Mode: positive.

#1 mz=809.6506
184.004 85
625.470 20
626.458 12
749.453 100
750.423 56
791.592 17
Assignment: Best ion formula, uncertain: C47H90N2O6P+. A better scan would help confirm this. Some main peaks are unassigned, so the spectrum may be mixed. Elutes at 21.1 min.

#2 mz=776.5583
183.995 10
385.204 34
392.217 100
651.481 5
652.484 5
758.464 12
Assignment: The ion is C45H79NO7P+. A better scan would help confirm this. Elutes at 21.4 min.

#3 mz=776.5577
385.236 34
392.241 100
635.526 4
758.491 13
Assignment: The ion is C45H79NO7P+. A better scan would help confirm this. Elutes at 21.5 min.

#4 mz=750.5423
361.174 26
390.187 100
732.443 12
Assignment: The ion is C43H77NO7P+. A better scan would help confirm this. Elutes at 20.5 min.

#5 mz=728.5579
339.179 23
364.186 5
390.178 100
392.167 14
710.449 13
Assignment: The ion is C41H79NO7P+. A better scan would help confirm this. Elutes at 21.9 min.

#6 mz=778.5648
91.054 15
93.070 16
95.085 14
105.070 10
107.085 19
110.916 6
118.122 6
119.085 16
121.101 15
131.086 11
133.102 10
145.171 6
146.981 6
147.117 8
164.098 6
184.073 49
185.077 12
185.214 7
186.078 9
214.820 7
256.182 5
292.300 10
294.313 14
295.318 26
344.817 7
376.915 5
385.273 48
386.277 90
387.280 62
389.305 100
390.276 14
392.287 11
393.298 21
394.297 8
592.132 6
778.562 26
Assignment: Best ion formula, uncertain: C45H79NO7P+. What was isolated is the M+2 isotope of that ion. Elutes at 21.4 min.

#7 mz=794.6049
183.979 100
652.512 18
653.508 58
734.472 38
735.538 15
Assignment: Best ion formula, uncertain: C46H85NO7P+. A better scan would help confirm this. Elutes at 20.7 min.

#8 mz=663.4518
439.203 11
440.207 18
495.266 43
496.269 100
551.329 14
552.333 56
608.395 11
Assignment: The ion is C42H64O4P+. Elutes at 21.0 min.

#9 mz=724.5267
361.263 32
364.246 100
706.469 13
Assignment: Best ion formula, uncertain: C41H75NO7P+. Elutes at 20.2 min.

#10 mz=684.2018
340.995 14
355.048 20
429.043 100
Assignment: Likely siloxane background ion. A better scan would help confirm this. Elutes at 21.7 min.

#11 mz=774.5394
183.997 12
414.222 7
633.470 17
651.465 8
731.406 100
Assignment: Best ion formula, uncertain: C43H78NNaO7P+. A better scan would help confirm this. Some main peaks are unassigned, so the spectrum may be mixed. Elutes at 21.8 min.

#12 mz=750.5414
361.266 26
364.240 12
387.280 7
390.242 100 C26H32NO2+
609.566 4
732.519 14
Assignment: Tentatively the lipid PE 38:4 (C43H78NO8P, [M+H-H2O]+). A better scan would help confirm this. Elutes at 20.3 min.

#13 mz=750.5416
361.196 26 C28H25+
364.193 88
387.224 44
390.197 100
609.410 8
732.466 23
Assignment: Best ion formula, uncertain: C43H77NO7P+. A better scan would help confirm this. Elutes at 20.2 min.

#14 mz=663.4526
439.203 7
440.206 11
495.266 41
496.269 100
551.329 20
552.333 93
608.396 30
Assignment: Likely Tris(2,4-di-tert-butylphenyl)phosphate, CC(C)(C)c1ccc(OP(=O)(Oc2ccc(C(C)(C)C)cc2C(C)(C)C)Oc2ccc(C(C)(C)C)cc2C(C)(C)C)c(C(C)(C)C)c1 (C42H63O4P, [M+H]+). Elutes at 21.2 min.

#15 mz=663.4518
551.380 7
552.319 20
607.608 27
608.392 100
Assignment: The ion is C42H64O4P+. A better scan would help confirm this. Some main peaks are unassigned, so the spectrum may be mixed. Elutes at 21.0 min.

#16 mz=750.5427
184.073 100 C5H15NO4P+
185.077 21
186.078 7
294.316 6 C20H40N+
359.258 22 C23H35O3+
392.293 8 C20H43NO4P+
Assignment: Best ion formula, uncertain: C43H77NO7P+. Elutes at 20.8 min.

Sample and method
Source: Homo sapiens
Instrument: LTQ Velos ETD
This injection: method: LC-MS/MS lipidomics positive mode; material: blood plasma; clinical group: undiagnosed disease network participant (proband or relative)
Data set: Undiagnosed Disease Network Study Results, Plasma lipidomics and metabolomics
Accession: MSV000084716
